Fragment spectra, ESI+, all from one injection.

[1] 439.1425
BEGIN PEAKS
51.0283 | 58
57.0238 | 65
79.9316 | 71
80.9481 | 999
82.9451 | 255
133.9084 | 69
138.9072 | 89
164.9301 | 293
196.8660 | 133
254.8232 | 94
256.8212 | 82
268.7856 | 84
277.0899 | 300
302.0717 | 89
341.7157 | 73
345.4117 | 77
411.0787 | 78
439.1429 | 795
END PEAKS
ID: C15H28NaO13+; most likely C15H28O13 as [M+Na]+. No structure assigned. Some main peaks are unassigned, so the spectrum may be mixed. Elutes at 0.3 min.

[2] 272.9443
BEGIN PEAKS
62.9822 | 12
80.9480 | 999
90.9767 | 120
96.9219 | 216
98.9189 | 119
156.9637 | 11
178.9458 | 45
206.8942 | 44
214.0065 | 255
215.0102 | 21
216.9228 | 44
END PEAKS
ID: Likely inorganic or metal-containing ion. Elutes at 0.2 min.

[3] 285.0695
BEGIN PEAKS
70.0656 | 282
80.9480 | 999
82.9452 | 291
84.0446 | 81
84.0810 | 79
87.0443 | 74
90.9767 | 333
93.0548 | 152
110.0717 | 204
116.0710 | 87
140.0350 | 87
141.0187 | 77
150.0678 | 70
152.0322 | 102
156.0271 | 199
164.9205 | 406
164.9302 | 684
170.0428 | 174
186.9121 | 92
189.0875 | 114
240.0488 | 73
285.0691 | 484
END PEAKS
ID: C9H14N2NaO7+; most likely C9H14N2O7 as [M+Na]+. No structure assigned. Some main peaks are unassigned, so the spectrum may be mixed. Elutes at 0.3 min.

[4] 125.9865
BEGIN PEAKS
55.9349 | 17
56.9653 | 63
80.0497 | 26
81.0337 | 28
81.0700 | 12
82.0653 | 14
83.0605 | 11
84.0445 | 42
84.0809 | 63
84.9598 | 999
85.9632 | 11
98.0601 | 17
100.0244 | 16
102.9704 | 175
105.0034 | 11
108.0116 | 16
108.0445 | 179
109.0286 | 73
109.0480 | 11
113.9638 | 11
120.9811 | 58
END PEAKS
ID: Likely calcium adduct ion: CaC3H4NO2+. Elutes at 0.3 min.

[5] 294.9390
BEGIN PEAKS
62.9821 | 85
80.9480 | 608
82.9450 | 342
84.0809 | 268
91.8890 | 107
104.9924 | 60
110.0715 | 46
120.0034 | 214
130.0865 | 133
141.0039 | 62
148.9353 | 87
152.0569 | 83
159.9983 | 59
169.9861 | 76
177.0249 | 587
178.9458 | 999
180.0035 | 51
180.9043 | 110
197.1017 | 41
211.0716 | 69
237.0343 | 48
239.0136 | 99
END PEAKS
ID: Likely inorganic or metal-containing ion. A better scan would help confirm this. Elutes at 0.2 min.

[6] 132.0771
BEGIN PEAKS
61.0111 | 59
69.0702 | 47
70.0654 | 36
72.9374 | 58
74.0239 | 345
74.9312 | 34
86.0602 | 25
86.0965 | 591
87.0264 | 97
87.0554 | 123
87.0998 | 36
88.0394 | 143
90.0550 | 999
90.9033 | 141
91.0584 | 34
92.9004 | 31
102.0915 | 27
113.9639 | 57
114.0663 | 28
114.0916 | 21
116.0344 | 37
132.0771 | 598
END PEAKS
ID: [M+H]+ of C4H9N3O2; best candidate, uncertain: Creatine, CN(CC(=O)O)C(=N)N. Elutes at 0.3 min.
Candidates for C4H9N3O2 [M+H]+, with the chance of each: Creatine, CN(CC(=O)O)C(=N)N 59% | 2-carbamimidamidopropanoic acid, CC(NC(=N)N)C(=O)O 8% | not listed 33%
Fragment ions: 74.0239 C2H4NO2+ (loss of C2H6N2) | 87.0554 C3H7N2O+ (loss of CH3NO) | 88.0394 C3H6NO2+ (loss of CH4N2) | 90.0550 C3H8NO2+ (loss of CH2N2) | 132.0771 precursor

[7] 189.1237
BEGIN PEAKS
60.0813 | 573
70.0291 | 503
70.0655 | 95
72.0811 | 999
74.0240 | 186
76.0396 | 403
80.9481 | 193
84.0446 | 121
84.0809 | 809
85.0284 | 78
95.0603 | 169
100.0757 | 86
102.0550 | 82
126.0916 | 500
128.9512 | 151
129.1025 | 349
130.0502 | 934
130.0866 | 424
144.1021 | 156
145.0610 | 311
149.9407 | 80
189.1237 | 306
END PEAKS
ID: C8H17N2O3+; most likely C8H16N2O3 as [M+H]+. No structure assigned. Elutes at 0.3 min.
Fragment ions: 60.0813 C3H10N+ | 70.0291 C3H4NO+ | 70.0655 C4H8N+ | 72.0811 C4H10N+ | 74.0240 C2H4NO2+ | 76.0396 C2H6NO2+ | 84.0446 C4H6NO+ | 84.0809 C5H10N+ | 85.0284 C4H5O2+ | 95.0603 C5H7N2+ (loss of C3H10O3) | 100.0757 C5H10NO+ (loss of C3H7NO2) | 102.0550 C4H8NO2+ (loss of C4H9NO) | 126.0916 C7H12NO+ (loss of CH5NO2) | 129.1025 C6H13N2O+ (loss of C2H4O2) | 130.0502 C5H8NO3+ (loss of C3H9N) | 130.0866 C6H12NO2+ (loss of C2H5NO) | 144.1021 C7H14NO2+ (loss of CH3NO) | 145.0610 C5H9N2O3+ (loss of C3H8) | 189.1237 precursor

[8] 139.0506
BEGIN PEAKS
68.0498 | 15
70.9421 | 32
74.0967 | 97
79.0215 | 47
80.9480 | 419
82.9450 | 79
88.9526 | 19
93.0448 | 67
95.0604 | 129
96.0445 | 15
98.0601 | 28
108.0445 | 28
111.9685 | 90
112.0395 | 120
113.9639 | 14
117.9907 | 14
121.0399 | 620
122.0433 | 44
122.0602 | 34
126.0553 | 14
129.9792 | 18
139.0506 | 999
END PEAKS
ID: [M+H]+ of C6H6N2O2; best candidate, uncertain: Urocanic acid, O=C(O)C=Cc1cnc[nH]1. Elutes at 0.3 min.
Candidates for C6H6N2O2 [M+H]+, with the chance of each: Urocanic acid, O=C(O)C=Cc1cnc[nH]1 64% | 2-methanimidoyl-1H-pyrrole-3-carboxylic acid, N=Cc1[nH]ccc1C(=O)O 4% | 2-(1H-pyrimidin-6-ylidene)acetic acid, O=C(O)C=C1C=CN=CN1 4% | not listed 28%
Fragment ions: 93.0448 C5H5N2+ (loss of CH2O2) | 95.0604 C5H7N2+ (loss of CO2) | 112.0395 C5H6NO2+ (loss of HCN) | 121.0399 C6H5N2O+ (loss of H2O) | 139.0506 precursor

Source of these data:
Sample origin: Mus musculus
Instrument: Q Exactive
Preparation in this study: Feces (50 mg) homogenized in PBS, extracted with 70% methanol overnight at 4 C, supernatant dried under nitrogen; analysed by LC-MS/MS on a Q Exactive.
Run details: treatment: mono-colonized with Peptostreptococcus magnus; material: feces
Study: Mono-Colonized GF Reporter Mice
Tags: Germ-free, Mouse
